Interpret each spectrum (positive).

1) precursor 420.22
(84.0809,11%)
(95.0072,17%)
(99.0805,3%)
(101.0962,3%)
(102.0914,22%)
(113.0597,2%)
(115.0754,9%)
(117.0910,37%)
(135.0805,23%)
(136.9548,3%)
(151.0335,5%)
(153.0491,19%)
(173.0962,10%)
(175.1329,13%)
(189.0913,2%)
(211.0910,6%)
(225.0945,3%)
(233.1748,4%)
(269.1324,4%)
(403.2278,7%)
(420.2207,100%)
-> Fragments with one fitting formula: 117.0910 C6H13O2+, 115.0754 C6H11O2+, 102.0914 C5H12NO+, 101.0962 C6H13O+, 99.0805 C6H11O+, 84.0809 C5H10N+. Eluted at 7.2 min.

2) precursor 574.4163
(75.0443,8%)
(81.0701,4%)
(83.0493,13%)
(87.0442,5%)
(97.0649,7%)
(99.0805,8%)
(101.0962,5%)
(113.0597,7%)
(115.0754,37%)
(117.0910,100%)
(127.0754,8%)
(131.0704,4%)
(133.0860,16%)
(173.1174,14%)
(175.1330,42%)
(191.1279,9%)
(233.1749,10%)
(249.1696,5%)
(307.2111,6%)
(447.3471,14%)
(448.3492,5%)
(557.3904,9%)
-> Fragments with one fitting formula: 173.1174 C9H17O3+, 133.0860 C6H13O3+, 117.0910 C6H13O2+, 115.0754 C6H11O2+, 113.0597 C6H9O2+, 101.0962 C6H13O+, 99.0805 C6H11O+, 97.0649 C6H9O+, 83.0493 C5H7O+, 75.0443 C3H7O2+. Eluted at 7.3 min.

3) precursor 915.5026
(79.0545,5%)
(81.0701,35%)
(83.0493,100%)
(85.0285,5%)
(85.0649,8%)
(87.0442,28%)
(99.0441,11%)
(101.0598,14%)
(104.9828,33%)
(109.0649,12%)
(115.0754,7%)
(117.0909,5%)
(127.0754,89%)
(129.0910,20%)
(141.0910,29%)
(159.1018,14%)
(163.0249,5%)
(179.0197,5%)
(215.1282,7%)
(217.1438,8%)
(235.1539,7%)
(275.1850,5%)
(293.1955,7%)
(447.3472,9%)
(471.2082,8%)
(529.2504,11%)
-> Fragments with one fitting formula: 159.1018 C8H15O3+, 141.0910 C8H13O2+, 129.0910 C7H13O2+, 127.0754 C7H11O2+, 115.0754 C6H11O2+, 109.0649 C7H9O+, 101.0598 C5H9O2+, 99.0441 C5H7O2+, 87.0442 C4H7O2+, 85.0649 C5H9O+, 85.0285 C4H5O2+, 83.0493 C5H7O+, 81.0701 C6H9+, 79.0545 C6H7+. Eluted at 7.3 min.

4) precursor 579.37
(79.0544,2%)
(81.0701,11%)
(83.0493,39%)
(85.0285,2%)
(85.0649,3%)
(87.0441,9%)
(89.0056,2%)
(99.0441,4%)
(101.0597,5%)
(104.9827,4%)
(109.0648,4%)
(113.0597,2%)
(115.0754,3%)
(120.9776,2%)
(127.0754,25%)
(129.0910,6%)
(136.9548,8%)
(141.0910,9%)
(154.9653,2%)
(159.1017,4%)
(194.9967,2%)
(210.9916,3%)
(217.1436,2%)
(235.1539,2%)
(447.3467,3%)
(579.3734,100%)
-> Fragments with one fitting formula: 159.1017 C8H15O3+, 127.0754 C7H11O2+, 109.0648 C7H9O+, 101.0597 C5H9O2+, 99.0441 C5H7O2+, 87.0441 C4H7O2+, 85.0649 C5H9O+, 83.0493 C5H7O+, 81.0701 C6H9+. Eluted at 7.3 min.

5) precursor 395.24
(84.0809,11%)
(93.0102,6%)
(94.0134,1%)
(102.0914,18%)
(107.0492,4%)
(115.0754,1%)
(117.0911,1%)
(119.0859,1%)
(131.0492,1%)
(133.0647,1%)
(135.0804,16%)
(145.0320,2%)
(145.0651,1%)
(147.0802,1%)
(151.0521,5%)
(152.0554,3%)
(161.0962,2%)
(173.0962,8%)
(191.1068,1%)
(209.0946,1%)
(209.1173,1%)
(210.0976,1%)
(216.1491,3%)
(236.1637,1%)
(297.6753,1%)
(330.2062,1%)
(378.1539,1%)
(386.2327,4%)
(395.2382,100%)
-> Fragments with one fitting formula: 117.0911 C6H13O2+, 107.0492 C7H7O+, 102.0914 C5H12NO+, 84.0809 C5H10N+. Eluted at 7.3 min.

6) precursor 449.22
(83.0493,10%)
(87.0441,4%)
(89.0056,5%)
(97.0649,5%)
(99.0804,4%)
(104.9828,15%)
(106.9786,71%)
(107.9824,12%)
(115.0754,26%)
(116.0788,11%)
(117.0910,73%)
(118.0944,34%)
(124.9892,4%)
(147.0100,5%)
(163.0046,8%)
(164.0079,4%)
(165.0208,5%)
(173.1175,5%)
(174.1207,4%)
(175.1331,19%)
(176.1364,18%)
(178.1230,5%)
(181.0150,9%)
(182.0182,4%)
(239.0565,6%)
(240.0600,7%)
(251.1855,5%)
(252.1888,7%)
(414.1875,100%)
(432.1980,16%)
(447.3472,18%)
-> Fragments with one fitting formula: 117.0910 C6H13O2+, 115.0754 C6H11O2+, 83.0493 C5H7O+. Eluted at 7.3 min.

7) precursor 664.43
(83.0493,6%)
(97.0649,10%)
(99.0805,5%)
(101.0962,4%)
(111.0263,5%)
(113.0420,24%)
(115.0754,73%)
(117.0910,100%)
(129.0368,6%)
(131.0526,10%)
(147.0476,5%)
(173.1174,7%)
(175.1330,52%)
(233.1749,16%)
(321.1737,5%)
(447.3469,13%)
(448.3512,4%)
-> Fragments with one fitting formula: 173.1174 C9H17O3+, 117.0910 C6H13O2+, 115.0754 C6H11O2+, 97.0649 C6H9O+, 83.0493 C5H7O+. Eluted at 7.4 min.

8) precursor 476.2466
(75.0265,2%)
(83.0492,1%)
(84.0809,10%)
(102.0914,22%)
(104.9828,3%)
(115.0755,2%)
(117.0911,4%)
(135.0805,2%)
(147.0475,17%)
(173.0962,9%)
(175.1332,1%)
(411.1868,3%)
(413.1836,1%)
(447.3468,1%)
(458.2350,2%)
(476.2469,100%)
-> Fragments with one fitting formula: 135.0805 C9H11O+, 117.0911 C6H13O2+, 115.0755 C6H11O2+, 102.0914 C5H12NO+, 84.0809 C5H10N+. Eluted at 7.4 min.

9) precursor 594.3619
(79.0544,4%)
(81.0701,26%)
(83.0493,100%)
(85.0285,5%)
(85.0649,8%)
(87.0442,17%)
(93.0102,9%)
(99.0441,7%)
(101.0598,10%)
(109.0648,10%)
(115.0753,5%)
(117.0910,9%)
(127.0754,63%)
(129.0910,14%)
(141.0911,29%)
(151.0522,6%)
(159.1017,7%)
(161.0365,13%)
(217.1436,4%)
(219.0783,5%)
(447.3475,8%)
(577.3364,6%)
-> Fragments with one fitting formula: 159.1017 C8H15O3+, 141.0911 C8H13O2+, 127.0754 C7H11O2+, 117.0910 C6H13O2+, 109.0648 C7H9O+, 101.0598 C5H9O2+, 99.0441 C5H7O2+, 87.0442 C4H7O2+, 85.0649 C5H9O+, 85.0285 C4H5O2+, 83.0493 C5H7O+, 81.0701 C6H9+. Eluted at 7.4 min.

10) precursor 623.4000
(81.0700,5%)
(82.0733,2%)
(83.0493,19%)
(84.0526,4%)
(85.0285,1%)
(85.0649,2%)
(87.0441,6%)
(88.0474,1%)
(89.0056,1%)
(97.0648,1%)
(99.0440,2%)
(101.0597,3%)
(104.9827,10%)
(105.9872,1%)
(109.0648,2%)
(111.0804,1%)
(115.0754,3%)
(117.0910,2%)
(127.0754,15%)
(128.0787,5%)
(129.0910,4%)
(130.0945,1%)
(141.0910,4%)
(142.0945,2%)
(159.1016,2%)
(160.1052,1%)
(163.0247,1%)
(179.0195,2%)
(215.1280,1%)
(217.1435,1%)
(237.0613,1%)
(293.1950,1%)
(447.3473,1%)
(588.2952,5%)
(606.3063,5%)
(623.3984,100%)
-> Fragments with one fitting formula: 159.1016 C8H15O3+, 109.0648 C7H9O+, 87.0441 C4H7O2+, 85.0649 C5H9O+, 85.0285 C4H5O2+, 83.0493 C5H7O+, 81.0700 C6H9+. Eluted at 7.4 min.

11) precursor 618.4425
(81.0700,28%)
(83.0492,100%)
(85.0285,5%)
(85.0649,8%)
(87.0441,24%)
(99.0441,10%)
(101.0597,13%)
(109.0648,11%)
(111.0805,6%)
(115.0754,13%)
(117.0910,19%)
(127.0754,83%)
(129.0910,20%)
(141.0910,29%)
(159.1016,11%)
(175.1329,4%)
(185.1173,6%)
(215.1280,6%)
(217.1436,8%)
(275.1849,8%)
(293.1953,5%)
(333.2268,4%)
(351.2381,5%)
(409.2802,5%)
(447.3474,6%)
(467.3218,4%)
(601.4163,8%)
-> Fragments with one fitting formula: 159.1016 C8H15O3+, 127.0754 C7H11O2+, 115.0754 C6H11O2+, 111.0805 C7H11O+, 109.0648 C7H9O+, 101.0597 C5H9O2+, 99.0441 C5H7O2+, 87.0441 C4H7O2+, 85.0649 C5H9O+, 85.0285 C4H5O2+, 83.0492 C5H7O+, 81.0700 C6H9+. Eluted at 7.4 min.

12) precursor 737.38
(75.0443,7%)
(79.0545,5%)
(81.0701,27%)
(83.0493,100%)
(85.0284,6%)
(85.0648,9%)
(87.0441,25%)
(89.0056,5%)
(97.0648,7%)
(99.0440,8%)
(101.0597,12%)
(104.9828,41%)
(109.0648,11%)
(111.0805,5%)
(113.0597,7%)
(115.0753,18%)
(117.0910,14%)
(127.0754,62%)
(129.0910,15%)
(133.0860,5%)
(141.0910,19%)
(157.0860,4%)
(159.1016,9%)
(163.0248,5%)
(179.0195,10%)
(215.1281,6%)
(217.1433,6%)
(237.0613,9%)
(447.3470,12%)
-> Fragments with one fitting formula: 159.1016 C8H15O3+, 133.0860 C6H13O3+, 127.0754 C7H11O2+, 117.0910 C6H13O2+, 111.0805 C7H11O+, 109.0648 C7H9O+, 101.0597 C5H9O2+, 97.0648 C6H9O+, 87.0441 C4H7O2+, 85.0648 C5H9O+, 85.0284 C4H5O2+, 83.0493 C5H7O+, 81.0701 C6H9+, 75.0443 C3H7O2+. Eluted at 7.5 min.

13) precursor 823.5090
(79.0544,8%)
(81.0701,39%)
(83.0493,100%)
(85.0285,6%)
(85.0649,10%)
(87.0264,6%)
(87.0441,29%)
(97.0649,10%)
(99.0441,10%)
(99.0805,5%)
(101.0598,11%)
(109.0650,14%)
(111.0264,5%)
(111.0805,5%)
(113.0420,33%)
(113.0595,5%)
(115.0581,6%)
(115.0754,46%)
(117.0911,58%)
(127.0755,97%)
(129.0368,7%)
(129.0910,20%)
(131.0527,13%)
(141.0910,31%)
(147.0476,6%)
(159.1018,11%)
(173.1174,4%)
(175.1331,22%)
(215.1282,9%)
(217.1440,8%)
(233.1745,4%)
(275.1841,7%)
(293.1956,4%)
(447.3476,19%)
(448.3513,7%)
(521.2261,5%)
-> Fragments with one fitting formula: 159.1018 C8H15O3+, 141.0910 C8H13O2+, 129.0910 C7H13O2+, 127.0755 C7H11O2+, 117.0911 C6H13O2+, 115.0754 C6H11O2+, 111.0805 C7H11O+, 109.0650 C7H9O+, 101.0598 C5H9O2+, 99.0805 C6H11O+, 99.0441 C5H7O2+, 97.0649 C6H9O+, 87.0441 C4H7O2+, 85.0649 C5H9O+, 85.0285 C4H5O2+, 83.0493 C5H7O+, 81.0701 C6H9+, 79.0544 C6H7+. Eluted at 7.5 min.

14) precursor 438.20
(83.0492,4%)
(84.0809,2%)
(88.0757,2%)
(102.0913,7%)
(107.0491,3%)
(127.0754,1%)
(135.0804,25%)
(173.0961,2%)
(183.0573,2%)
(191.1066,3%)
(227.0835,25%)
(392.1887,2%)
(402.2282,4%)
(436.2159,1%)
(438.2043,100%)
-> Fragments with one fitting formula: 102.0913 C5H12NO+, 88.0757 C4H10NO+, 84.0809 C5H10N+, 83.0492 C5H7O+. Eluted at 7.5 min.

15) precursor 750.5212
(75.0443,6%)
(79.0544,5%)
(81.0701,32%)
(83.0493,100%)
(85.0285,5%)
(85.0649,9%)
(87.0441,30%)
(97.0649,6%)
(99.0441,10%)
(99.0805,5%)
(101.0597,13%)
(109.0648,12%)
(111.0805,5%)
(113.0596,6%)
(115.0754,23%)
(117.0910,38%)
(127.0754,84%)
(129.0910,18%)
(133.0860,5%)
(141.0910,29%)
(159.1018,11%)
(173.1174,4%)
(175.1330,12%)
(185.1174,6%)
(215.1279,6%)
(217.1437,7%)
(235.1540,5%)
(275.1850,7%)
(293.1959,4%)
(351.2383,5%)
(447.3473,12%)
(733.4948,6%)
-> Fragments with one fitting formula: 159.1018 C8H15O3+, 133.0860 C6H13O3+, 127.0754 C7H11O2+, 115.0754 C6H11O2+, 111.0805 C7H11O+, 109.0648 C7H9O+, 101.0597 C5H9O2+, 99.0805 C6H11O+, 99.0441 C5H7O2+, 97.0649 C6H9O+, 87.0441 C4H7O2+, 85.0649 C5H9O+, 85.0285 C4H5O2+, 83.0493 C5H7O+, 81.0701 C6H9+, 75.0443 C3H7O2+. Eluted at 7.5 min.

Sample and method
Source given for the study: environmental samples
Instrument: Q Exactive
Preparation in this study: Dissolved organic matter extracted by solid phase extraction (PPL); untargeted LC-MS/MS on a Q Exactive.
This injection: setting: coral reef incubation experiment; extract: solid phase extraction PPL; material: coral reef dissolved organic matter (PPL extract)
Dataset: Coral reef DOM - REACTOME Hawaii 2017
Tags: Coral, Incubation, Marine DOM
